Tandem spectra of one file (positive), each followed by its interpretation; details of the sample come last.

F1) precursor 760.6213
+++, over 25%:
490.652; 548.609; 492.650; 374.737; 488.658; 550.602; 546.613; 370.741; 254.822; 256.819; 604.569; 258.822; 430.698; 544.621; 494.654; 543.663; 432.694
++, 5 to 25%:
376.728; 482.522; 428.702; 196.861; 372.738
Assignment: Best ion formula, uncertain: C43H87NO7P+. Some main peaks are unassigned, so the spectrum may be mixed. It comes off at 11.6 min.

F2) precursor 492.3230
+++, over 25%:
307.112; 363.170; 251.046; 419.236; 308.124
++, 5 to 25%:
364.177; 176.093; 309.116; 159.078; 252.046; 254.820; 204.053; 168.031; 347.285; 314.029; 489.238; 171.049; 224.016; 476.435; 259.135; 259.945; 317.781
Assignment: Best ion formula, uncertain: C30H42N3O3+. It comes off at 8.2 min.
Peak assignments: 419.236 = C26H31N2O3+ (C4H11N lost) | 363.170 = C22H23N2O3+ | 259.135 = C16H19O3+

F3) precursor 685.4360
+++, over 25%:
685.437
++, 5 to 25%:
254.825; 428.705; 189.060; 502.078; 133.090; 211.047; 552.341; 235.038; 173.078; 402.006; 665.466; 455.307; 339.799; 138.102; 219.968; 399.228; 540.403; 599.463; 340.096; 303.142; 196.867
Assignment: The ion is C42H63NaO4P+. Another ion of the same compound would help confirm this. It comes off at 11.1 min.

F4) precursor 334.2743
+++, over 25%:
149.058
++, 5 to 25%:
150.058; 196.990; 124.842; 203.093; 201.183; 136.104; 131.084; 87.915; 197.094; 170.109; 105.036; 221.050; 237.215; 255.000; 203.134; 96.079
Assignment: Best ion formula, uncertain: C21H36NO2+. It comes off at 2.9 min.

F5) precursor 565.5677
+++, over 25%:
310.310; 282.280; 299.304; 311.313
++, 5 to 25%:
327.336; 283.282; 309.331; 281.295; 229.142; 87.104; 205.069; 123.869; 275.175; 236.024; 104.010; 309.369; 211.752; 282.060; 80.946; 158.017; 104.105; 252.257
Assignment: Best ion formula, uncertain: C36H73N2O2+. It comes off at 10.5 min.
Candidates for C36H72N2O2 [M+H]+, with the chance of each: N-[2-(hexadecanoylamino)ethyl]octadecanamide, CCCCCCCCCCCCCCCCCC(=O)NCCNC(=O)CCCCCCCCCCCCCCC 0.38 | N-[4-(hexadecanoylamino)butyl]hexadecanamide, CCCCCCCCCCCCCCCC(=O)NCCCCNC(=O)CCCCCCCCCCCCCCC 0.09 | something else 0.53
Peak assignments: 327.336 = C20H43N2O+ | 310.310 = C20H40NO+ | 299.304 = C18H39N2O+ | 282.280 = C18H36NO+ | 281.295 = C18H37N2+

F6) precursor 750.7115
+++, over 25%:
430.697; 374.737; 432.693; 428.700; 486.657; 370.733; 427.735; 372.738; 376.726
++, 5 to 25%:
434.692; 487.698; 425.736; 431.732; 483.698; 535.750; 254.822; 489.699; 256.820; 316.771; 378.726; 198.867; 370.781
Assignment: Best ion formula, uncertain: C51H92NO2+. Some main peaks are unassigned, so the spectrum may be mixed. It comes off at 10.7 min.

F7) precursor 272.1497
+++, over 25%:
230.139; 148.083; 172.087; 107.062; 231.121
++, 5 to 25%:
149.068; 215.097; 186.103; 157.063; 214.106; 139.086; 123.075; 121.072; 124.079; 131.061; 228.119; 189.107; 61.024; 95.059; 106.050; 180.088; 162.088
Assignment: Neutral losses: C2H2O to 230.139. Formula: undetermined. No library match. It comes off at 12.9 min.

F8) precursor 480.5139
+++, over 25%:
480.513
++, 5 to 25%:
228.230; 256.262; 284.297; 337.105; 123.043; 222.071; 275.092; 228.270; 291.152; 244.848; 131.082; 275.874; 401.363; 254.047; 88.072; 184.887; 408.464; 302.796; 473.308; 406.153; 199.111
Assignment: Best ion formula, uncertain: C32H66NO+. It comes off at 9.8 min.

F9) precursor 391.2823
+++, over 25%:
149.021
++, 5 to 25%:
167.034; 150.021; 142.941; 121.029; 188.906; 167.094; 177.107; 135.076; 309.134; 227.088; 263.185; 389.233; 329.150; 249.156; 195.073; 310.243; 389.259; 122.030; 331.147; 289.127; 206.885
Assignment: Likely formula C24H38O4 ([M+H]+, ion C24H39O4+). Some main peaks are unassigned, so the spectrum may be mixed. It comes off at 9.1 min.

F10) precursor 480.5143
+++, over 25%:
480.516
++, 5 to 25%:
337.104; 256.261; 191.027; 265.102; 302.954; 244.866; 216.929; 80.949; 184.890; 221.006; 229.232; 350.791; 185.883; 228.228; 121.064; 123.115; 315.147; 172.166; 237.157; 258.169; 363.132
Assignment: Best ion formula, uncertain: C32H66NO+. This scan alone may not settle the call. Some main peaks are unassigned, so the spectrum may be mixed. It comes off at 9.7 min.

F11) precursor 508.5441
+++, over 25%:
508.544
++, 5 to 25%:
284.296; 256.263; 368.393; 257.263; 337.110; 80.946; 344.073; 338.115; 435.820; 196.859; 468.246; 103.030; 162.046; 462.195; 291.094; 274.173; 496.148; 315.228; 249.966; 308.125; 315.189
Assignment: Best ion formula, uncertain: C34H70NO+. It comes off at 12.6 min.

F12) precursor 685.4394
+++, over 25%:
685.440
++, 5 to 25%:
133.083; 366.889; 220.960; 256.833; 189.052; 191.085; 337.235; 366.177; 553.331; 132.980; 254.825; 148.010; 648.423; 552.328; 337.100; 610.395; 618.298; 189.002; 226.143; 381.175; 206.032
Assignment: Best ion formula, uncertain: C42H63NaO4P+. Another ion of the same compound would help confirm this. It comes off at 11.1 min.

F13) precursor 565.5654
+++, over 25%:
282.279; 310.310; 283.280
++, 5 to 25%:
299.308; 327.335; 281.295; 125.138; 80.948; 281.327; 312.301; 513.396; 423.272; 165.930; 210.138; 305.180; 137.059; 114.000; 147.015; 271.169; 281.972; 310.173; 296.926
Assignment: Best ion formula, uncertain: C36H73N2O2+. It comes off at 10.5 min.

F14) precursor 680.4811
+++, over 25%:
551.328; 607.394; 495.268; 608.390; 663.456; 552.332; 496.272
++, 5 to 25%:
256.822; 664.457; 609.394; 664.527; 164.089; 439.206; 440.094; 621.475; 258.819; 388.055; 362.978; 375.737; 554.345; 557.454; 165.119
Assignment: Best ion formula, uncertain: C42H67NO4P+. It comes off at 11.1 min.
Peak assignments: 663.456 = C42H64O4P+ (NH3 lost) | 608.390 = C37H55NO4P+ (C5H12 lost) | 607.394 = C38H56O4P+ (C4H11N lost) | 551.328 = C34H48O4P+ | 495.268 = C30H40O4P+ | 439.206 = C26H32O4P+

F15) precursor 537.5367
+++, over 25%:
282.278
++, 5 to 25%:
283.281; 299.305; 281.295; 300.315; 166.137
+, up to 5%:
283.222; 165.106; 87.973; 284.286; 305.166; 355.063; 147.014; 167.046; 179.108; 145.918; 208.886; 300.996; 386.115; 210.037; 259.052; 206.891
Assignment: Likely formula C34H68N2O2 ([M+H]+, ion C34H69N2O2+). This scan alone may not settle the call. It comes off at 12.2 min.
Candidates for C34H68N2O2 [M+H]+, with the chance of each: N-[2-(hexadecanoylamino)ethyl]hexadecanamide, CCCCCCCCCCCCCCCC(=O)NCCNC(=O)CCCCCCCCCCCCCCC 0.27 | 2-hexyl-N-[2-(2-hexyldecanoylamino)ethyl]decanamide, CCCCCCCCC(CCCCCC)C(=O)NCCNC(=O)C(CCCCCC)CCCCCCCC 0.03 | something else 0.70
Peak assignments: 299.305 = C18H39N2O+ | 282.278 = C18H36NO+ | 281.295 = C18H37N2+ | 179.108 = C11H15O2+

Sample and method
Mass spectrometer: maXis
Study design: Coral (Porites) samples were collected to allow 3D visualization of the coral metabolome.
Run details: run type: blank
Title: 3D Coral Metabolomics
Keywords: coral
Repository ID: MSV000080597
